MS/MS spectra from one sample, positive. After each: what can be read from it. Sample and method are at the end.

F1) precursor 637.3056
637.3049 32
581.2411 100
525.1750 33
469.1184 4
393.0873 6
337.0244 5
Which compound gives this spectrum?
Tentative composition C33H51O8P2+. Another ion of the same compound would help confirm this. RT 25.1 min.
Annotated peaks: 393.0873 C15H23O8P2+; 581.2411 C29H43O8P2+ (loss of C4H8); 637.3049 C33H51O8P2+ precursor

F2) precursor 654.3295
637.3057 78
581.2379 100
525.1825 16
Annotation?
Tentative composition C33H54NO8P2+. RT 25.2 min.

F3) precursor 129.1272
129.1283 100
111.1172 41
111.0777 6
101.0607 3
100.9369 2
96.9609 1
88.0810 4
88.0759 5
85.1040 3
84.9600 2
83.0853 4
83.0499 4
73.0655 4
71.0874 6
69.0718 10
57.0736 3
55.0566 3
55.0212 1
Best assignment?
Tentative composition C8H17O+. This scan alone may not settle the call. RT 25.0 min.
Annotated peaks: 73.0655 C4H9O+ (loss of C4H8); 83.0853 C6H11+ (loss of C2H6O); 111.1172 C8H15+ (loss of H2O); 129.1283 C8H17O+ precursor

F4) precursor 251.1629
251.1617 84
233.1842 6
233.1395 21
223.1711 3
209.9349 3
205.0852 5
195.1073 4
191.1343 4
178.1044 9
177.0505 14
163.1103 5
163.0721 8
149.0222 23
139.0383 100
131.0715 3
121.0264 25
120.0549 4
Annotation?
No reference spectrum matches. Candidate ion formulas, none certain: C15H23O3+ (26% of fragment height). RT 24.8 min.

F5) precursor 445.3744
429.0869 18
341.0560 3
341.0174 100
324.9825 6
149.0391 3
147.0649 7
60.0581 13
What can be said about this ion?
Reads as siloxane background ion. RT 24.7 min.

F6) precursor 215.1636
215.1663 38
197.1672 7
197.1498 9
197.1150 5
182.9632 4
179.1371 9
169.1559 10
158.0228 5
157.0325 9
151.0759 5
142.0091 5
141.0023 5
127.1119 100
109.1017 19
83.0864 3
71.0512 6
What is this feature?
Likely formula C12H22O3 ([M+H]+, ion C12H23O3+). This scan alone may not settle the call. RT 24.9 min.
Ranked candidates for C12H22O3 [M+H]+: (3-methyloxiran-2-yl)methyl octanoate, CCCCCCCC(=O)OCC1OC1C: 10%; 9-keto lauric acid, CCCC(=O)CCCCCCCC(=O)O: 3%; something else: 87%
Annotated peaks: 109.1017 C8H13+; 127.1119 C8H15O+ (loss of C4H8O2); 215.1663 C12H23O3+ precursor

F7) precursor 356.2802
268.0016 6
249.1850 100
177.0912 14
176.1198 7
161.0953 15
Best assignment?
Likely formula C20H34O4 ([M+NH4]+, ion C20H38NO4+). Much of the strong signal is not assigned to this ion. RT 25.3 min.

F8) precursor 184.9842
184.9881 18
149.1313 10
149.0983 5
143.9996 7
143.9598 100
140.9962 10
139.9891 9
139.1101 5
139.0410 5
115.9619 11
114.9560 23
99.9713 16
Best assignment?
Reads as inorganic or metal-containing ion. RT 24.7 min.

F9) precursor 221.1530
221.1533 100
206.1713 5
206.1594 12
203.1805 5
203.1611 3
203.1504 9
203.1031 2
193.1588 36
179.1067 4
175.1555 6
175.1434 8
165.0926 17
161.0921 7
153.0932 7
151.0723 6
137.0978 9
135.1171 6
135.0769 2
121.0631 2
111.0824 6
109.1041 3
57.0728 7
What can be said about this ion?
Likely formula C14H20O2 ([M+H]+, ion C14H21O2+). RT 25.0 min.
Annotated peaks: 111.0824 C7H11O+; 135.1171 C10H15+ (loss of C4H6O2); 137.0978 C9H13O+ (loss of C5H8O); 165.0926 C10H13O2+ (loss of C4H8); 179.1067 C11H15O2+ (loss of C3H6); 193.1588 C13H21O+ (loss of CO); 221.1533 C14H21O2+ precursor

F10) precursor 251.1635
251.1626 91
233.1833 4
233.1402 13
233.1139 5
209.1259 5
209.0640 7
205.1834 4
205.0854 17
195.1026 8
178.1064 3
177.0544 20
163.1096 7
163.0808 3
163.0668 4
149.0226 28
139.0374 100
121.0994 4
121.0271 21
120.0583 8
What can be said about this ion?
Likely formula C15H22O3 ([M+H]+, ion C15H23O3+). Much of the strong signal is not assigned to this ion. RT 25.0 min.

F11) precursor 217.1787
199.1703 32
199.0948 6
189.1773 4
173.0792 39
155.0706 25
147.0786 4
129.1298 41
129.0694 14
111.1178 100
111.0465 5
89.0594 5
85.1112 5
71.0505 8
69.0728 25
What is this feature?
Likely formula C12H24O3 ([M+H]+, ion C12H25O3+). RT 25.0 min.

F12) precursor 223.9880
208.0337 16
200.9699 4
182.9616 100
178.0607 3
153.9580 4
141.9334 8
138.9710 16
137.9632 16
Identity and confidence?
Reads as inorganic or metal-containing ion. RT 24.8 min.

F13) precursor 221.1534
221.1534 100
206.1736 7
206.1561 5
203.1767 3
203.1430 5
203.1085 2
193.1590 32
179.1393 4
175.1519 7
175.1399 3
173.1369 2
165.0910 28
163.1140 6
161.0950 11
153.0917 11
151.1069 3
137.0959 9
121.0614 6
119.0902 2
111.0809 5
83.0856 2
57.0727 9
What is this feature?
Likely formula C14H20O2 ([M+H]+, ion C14H21O2+). RT 24.8 min.
Ranked candidates for C14H20O2 [M+H]+: 2,6-Di-tert-butyl-1,4-benzoquinone, CC(C)(C)C1=CC(=O)C=C(C(C)(C)C)C1=O: 8%; CC(C)(C)C1=CC(=O)C(C(C)(C)C)=CC1=O: 4%; something else: 88%
Annotated peaks: 83.0856 C6H11+; 111.0809 C7H11O+; 137.0959 C9H13O+ (loss of C5H8O); 153.0917 C9H13O2+ (loss of C5H8); 161.0950 C11H13O+ (loss of C3H8O); 165.0910 C10H13O2+ (loss of C4H8); 193.1590 C13H21O+ (loss of CO); 203.1430 C14H19O+ (loss of H2O); 221.1534 C14H21O2+ precursor

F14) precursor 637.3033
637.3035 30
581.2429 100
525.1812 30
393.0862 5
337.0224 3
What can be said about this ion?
Tentative composition C33H51O8P2+. Another ion of the same compound would help confirm this. RT 25.1 min.
Annotated peaks: 393.0862 C15H23O8P2+; 525.1812 C25H35O8P2+; 581.2429 C29H43O8P2+ (loss of C4H8); 637.3035 C33H51O8P2+ precursor

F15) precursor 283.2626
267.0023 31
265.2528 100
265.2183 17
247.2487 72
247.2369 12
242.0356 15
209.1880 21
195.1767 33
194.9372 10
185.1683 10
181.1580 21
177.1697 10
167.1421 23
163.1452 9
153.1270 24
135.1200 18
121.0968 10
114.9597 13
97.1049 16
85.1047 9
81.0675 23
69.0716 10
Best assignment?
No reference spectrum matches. No confident formula. Mass differences fit H2O to 265.2528. Fragments with one fitting formula: 69.0716 C5H9+. RT 25.0 min.

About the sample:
Mass spectrometer: TripleTOF 5600
Preparation in this study: Cell-free supernatant lyophilized, extracted with cold acetone, resuspended in water:acetonitrile 95:5. Phenyl-Hexyl nanoLC, TripleTOF 5600+ ESI positive, data-dependent acquisition.
Study design: Aspergillus sydowii was grown at optimal (1 M) and saturated (5.13 M) NaCl to study the metabolome under hypersaline stress. Culture supernatants were compared with their matching salt media controls without the fungus.
This injection: run type: pooled QC; method: TripleTOF 5600+ positive, Phenyl-Hexyl nanoLC
Project: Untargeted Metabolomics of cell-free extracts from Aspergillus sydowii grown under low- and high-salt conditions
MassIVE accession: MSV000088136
